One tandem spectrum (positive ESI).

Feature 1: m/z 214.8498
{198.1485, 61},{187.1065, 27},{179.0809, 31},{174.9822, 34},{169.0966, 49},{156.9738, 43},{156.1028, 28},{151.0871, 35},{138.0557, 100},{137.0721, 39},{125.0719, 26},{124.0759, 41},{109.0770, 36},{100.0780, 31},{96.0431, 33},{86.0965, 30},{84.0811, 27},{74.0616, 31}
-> No confident match or formula. RT 15 s.

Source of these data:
Sample origin: Ceratotherium simum simum
MS platform: maXis
Study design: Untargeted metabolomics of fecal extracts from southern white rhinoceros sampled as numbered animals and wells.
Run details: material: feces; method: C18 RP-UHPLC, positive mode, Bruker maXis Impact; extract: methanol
Data set: SD Zoo - TheWilds - Maxis
Repository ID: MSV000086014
